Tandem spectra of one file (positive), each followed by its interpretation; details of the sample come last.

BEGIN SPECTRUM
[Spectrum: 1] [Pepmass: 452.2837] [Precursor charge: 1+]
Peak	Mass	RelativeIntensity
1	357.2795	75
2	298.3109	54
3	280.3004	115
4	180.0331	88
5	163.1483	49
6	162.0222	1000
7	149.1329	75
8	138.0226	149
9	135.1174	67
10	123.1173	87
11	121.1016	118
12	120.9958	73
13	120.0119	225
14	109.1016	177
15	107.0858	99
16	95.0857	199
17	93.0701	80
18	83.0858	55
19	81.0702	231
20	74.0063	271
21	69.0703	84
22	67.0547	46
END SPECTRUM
Tentatively CC(=O)NC(CS(=O)CC=C(C)CCC=C(C)CCC=C(C)CCC=C(C)C)C(=O)O (C25H41NO4S, [M+H]+). Confidence 0.52. Retention time: 319 s.
Annotated peaks: 357.2795 = C24H37O2+ loss of CH5NO2S | 280.3004 = C19H38N+ | 180.0331 = C5H10NO4S+ | 163.1483 = C12H19+ | 162.0222 = C5H8NO3S+ | 149.1329 = C11H17+ | 138.0226 = C3H8NO3S+ | 135.1174 = C10H15+ | 123.1173 = C9H15+ | 121.1016 = C9H13+ | 120.9958 = C3H5O3S+ | 120.0119 = C3H6NO2S+ | 109.1016 = C8H13+ | 107.0858 = C8H11+ | 95.0857 = C7H11+ | 93.0701 = C7H9+ | 83.0858 = C6H11+ | 81.0702 = C6H9+ | 74.0063 = C2H4NS+ | 69.0703 = C5H9+ | 67.0547 = C5H7+
Ranked candidates for C25H41NO4S [M+H]+: CC(=O)NC(CS(=O)CC=C(C)CCC=C(C)CCC=C(C)CCC=C(C)C)C(=O)O, p=52% | not listed, p=48%

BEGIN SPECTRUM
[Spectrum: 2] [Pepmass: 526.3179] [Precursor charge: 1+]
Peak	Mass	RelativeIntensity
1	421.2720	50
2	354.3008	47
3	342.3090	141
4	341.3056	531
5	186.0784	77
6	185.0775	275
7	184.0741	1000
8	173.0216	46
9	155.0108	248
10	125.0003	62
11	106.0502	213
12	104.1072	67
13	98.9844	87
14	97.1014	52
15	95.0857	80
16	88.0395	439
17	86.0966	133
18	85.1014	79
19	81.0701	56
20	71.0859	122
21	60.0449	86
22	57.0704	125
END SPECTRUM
Low-mass fragments fit 106.0502 C3H8NO3+, 104.1072 C5H14NO+, 97.1014 C7H13+, 95.0857 C7H11+, 88.0395 C3H6NO2+, 86.0966 C5H12N+, 85.1014 C6H13+, 81.0701 C6H9+, 71.0859 C5H11+, 60.0449 C2H6NO+, 57.0704 C4H9+. No formula scored well. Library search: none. Retention time: 319 s.

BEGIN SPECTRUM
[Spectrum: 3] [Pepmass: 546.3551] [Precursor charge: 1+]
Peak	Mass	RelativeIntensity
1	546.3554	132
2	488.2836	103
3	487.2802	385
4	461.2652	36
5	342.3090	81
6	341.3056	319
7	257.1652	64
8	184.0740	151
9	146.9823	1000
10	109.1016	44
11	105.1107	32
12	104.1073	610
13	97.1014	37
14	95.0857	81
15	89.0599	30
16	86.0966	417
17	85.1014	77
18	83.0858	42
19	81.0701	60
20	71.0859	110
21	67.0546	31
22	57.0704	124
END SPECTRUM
Likely formula C26H54NO7P ([M+Na]+, ion C26H54NNaO7P+). Confidence 0.98. Retention time: 320 s.
Annotated peaks: 546.3554 = C26H54NNaO7P+ precursor | 487.2802 = C23H45NaO7P+ loss of C3H9N | 341.3056 = C21H41O3+ | 146.9823 = C2H5NaO4P+ | 109.1016 = C8H13+ | 104.1073 = C5H14NO+ | 95.0857 = C7H11+ | 86.0966 = C5H12N+ | 85.1014 = C6H13+ | 83.0858 = C6H11+ | 81.0701 = C6H9+ | 71.0859 = C5H11+ | 57.0704 = C4H9+

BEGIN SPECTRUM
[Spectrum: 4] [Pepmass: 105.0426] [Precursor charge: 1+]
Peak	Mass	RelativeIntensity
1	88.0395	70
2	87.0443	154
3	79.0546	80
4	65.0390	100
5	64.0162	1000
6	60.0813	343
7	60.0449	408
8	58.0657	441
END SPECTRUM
The ion is C4H6N2Na+. This ion alone may not settle the call. Retention time: 324 s.

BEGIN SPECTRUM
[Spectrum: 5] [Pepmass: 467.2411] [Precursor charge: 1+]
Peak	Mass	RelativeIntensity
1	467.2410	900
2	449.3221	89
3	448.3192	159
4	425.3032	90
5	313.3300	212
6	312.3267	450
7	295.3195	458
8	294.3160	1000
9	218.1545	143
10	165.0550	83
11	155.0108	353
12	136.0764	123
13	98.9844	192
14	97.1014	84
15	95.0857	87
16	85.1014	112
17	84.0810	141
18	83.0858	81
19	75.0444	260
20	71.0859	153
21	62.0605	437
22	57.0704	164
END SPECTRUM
Low-mass fragments fit 136.0764 C8H10NO+, 97.1014 C7H13+, 95.0857 C7H11+, 85.1014 C6H13+, 84.0810 C5H10N+, 83.0858 C6H11+, 75.0444 C3H7O2+, 71.0859 C5H11+, 62.0605 C2H8NO+, 57.0704 C4H9+. No formula scored well. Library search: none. Retention time: 324 s.

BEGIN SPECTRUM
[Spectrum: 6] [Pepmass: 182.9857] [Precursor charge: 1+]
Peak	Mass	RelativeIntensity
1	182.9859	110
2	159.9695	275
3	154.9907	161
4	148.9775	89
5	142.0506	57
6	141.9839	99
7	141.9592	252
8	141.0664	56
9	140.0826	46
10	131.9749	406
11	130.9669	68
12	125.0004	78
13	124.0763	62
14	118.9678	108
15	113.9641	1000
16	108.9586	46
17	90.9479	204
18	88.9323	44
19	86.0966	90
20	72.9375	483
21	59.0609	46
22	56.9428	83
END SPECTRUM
Likely inorganic or metal-containing ion. Confidence 0.80. Retention time: 329 s.

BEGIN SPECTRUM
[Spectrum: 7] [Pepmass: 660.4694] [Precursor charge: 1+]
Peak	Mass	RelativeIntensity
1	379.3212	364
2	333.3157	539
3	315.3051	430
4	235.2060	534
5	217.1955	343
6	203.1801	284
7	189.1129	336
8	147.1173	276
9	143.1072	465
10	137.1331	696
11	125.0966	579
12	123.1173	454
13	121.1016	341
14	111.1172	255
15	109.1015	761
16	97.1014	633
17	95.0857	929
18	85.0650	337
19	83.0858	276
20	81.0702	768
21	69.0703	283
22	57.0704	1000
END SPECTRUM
Likely formula C35H62O10 ([M+NH4]+, ion C35H66NO10+). Confidence 0.86. Retention time: 331 s.
Annotated peaks: 379.3212 = C24H43O3+ | 333.3157 = C23H41O+ | 315.3051 = C23H39+ | 235.2060 = C16H27O+ | 217.1955 = C16H25+ | 203.1801 = C15H23+ | 189.1129 = C9H17O4+ | 147.1173 = C11H15+ | 143.1072 = C8H15O2+ | 137.1331 = C10H17+ | 125.0966 = C8H13O+ | 123.1173 = C9H15+ | 121.1016 = C9H13+ | 111.1172 = C8H15+ | 109.1015 = C8H13+ | 97.1014 = C7H13+ | 95.0857 = C7H11+ | 85.0650 = C5H9O+ | 83.0858 = C6H11+ | 81.0702 = C6H9+ | 69.0703 = C5H9+ | 57.0704 = C4H9+

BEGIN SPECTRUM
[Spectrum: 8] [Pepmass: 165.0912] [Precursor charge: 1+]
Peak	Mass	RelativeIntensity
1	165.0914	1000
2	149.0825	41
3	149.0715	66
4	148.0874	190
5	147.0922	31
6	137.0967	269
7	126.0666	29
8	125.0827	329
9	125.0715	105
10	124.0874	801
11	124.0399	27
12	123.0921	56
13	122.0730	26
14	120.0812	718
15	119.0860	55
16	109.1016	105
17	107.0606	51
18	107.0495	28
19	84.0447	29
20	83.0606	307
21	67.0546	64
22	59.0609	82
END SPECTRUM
Precursor loses CO to 137.0967. Low-mass fragments fit 148.0874 C8H10N3+, 137.0967 C9H13O+, 125.0715 C6H9N2O+, 124.0874 C6H10N3+, 123.0921 C7H11N2+, 120.0812 C8H10N+, 119.0860 C9H11+, 109.1016 C8H13+, 107.0606 C6H7N2+, 67.0546 C5H7+, 59.0609 C2H7N2+. No formula scored well. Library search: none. Retention time: 332 s.

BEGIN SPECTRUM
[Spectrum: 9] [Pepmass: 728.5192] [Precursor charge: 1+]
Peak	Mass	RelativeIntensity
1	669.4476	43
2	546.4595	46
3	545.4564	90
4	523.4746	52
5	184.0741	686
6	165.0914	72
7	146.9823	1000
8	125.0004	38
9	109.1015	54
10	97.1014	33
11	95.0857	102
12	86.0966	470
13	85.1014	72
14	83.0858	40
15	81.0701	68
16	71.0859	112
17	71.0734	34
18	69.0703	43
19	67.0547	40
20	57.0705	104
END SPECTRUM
Tentative composition C38H76NNaO8P+. Confidence 0.57. Retention time: 336 s.
Annotated peaks: 669.4476 = C35H67NaO8P+ loss of C3H9N | 523.4746 = C33H63O4+ | 165.0914 = C10H13O2+ | 146.9823 = C2H5NaO4P+ | 109.1015 = C8H13+ | 95.0857 = C7H11+ | 86.0966 = C5H12N+ | 85.1014 = C6H13+ | 81.0701 = C6H9+ | 71.0859 = C5H11+ | 69.0703 = C5H9+ | 57.0705 = C4H9+

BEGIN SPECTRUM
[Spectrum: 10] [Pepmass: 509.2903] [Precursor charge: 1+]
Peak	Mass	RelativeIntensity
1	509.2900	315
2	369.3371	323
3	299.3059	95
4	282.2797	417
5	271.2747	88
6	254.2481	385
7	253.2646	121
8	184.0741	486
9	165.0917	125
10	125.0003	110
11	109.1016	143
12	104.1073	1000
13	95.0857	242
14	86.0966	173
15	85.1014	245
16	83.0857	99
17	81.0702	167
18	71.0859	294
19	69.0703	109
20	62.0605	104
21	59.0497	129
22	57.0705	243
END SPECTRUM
Low-mass fragments fit 165.0917 C10H13O2+, 109.1016 C8H13+, 104.1073 C5H14NO+, 95.0857 C7H11+, 86.0966 C5H12N+, 85.1014 C6H13+, 83.0857 C6H11+, 81.0702 C6H9+, 71.0859 C5H11+, 69.0703 C5H9+, 62.0605 C2H8NO+, 59.0497 C3H7O+, 57.0705 C4H9+. No formula scored well. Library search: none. Retention time: 337 s.

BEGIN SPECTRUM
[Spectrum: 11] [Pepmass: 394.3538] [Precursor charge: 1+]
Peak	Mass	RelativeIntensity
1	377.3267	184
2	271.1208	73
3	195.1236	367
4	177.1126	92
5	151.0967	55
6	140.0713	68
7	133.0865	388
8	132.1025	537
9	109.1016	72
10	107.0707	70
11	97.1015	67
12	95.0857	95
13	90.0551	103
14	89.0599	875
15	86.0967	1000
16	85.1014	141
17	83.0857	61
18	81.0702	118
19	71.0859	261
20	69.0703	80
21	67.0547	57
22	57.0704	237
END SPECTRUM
Tentative composition C21H48NO5+. Confidence 0.60. Retention time: 337 s.
Annotated peaks: 377.3267 = C21H45O5+ loss of NH3 | 195.1236 = C8H19O5+ | 151.0967 = C6H15O4+ | 109.1016 = C8H13+ | 107.0707 = C4H11O3+ | 97.1015 = C7H13+ | 95.0857 = C7H11+ | 85.1014 = C6H13+ | 83.0857 = C6H11+ | 81.0702 = C6H9+ | 71.0859 = C5H11+ | 69.0703 = C5H9+ | 67.0547 = C5H7+ | 57.0704 = C4H9+

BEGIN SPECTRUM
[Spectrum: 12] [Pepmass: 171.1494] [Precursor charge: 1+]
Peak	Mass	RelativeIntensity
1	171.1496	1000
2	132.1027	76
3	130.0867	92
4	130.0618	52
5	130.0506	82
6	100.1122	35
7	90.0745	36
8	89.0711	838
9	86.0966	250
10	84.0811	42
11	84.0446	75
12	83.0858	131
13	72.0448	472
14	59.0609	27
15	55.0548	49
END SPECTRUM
Likely formula C9H18N2O ([M+H]+, ion C9H19N2O+). Confidence 0.89. Retention time: 338 s.
Annotated peaks: 171.1496 = C9H19N2O+ precursor | 100.1122 = C6H14N+ loss of C3H5NO | 89.0711 = C3H9N2O+ loss of C6H10 | 86.0966 = C5H12N+ loss of C4H7NO | 84.0811 = C5H10N+ loss of C4H9NO | 84.0446 = C4H6NO+ loss of C5H13N | 83.0858 = C6H11+ loss of C3H8N2O | 72.0448 = C3H6NO+ loss of C6H13N | 55.0548 = C4H7+
Ranked candidates for C9H18N2O [M+H]+: 3-Cyclohexyl-1,1-dimethylurea, CN(C)C(=O)NC1CCCCC1, p=45% | not listed, p=55%

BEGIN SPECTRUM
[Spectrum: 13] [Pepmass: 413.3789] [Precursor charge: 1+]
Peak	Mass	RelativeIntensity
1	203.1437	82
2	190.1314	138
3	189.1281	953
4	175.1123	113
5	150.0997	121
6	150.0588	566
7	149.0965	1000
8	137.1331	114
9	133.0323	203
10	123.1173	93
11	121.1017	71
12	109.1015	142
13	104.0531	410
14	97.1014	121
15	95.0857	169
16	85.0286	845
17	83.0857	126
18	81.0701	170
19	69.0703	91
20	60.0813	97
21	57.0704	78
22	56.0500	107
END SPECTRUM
Tentative composition C29H49O+. Confidence 0.58. Retention time: 339 s.
Annotated peaks: 203.1437 = C14H19O+ | 189.1281 = C13H17O+ | 175.1123 = C12H15O+ | 149.0965 = C10H13O+ | 137.1331 = C10H17+ | 123.1173 = C9H15+ | 121.1017 = C9H13+ | 109.1015 = C8H13+ | 97.1014 = C7H13+ | 95.0857 = C7H11+ | 83.0857 = C6H11+ | 81.0701 = C6H9+ | 69.0703 = C5H9+ | 57.0704 = C4H9+

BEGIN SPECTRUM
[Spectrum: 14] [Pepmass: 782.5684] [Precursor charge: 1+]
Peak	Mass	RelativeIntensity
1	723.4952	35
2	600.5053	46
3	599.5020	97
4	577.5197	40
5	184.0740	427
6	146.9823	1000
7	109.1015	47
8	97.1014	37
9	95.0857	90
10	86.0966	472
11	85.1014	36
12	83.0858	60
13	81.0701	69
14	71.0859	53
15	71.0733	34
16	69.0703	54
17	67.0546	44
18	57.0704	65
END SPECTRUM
Likely formula C42H82NO8P ([M+Na]+, ion C42H82NNaO8P+). Confidence 0.73. Retention time: 339 s.
Annotated peaks: 599.5020 = C37H68NaO4+ | 146.9823 = C2H5NaO4P+ | 109.1015 = C8H13+ | 95.0857 = C7H11+ | 86.0966 = C5H12N+ | 83.0858 = C6H11+ | 81.0701 = C6H9+ | 71.0859 = C5H11+ | 69.0703 = C5H9+ | 67.0546 = C5H7+ | 57.0704 = C4H9+

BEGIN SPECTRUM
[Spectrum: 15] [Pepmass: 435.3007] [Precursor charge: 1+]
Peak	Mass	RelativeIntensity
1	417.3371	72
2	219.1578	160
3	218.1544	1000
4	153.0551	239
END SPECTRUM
Tentative composition C28H39N2O2+. Confidence 0.73. Retention time: 340 s.
Annotated peaks: 218.1544 = C14H20NO+

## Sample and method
Organism or sample type: Mus musculus
Acquired on: Q Exactive
Study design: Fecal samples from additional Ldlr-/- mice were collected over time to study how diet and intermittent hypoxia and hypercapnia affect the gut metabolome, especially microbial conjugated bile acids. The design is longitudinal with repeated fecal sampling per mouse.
Material: feces
Project: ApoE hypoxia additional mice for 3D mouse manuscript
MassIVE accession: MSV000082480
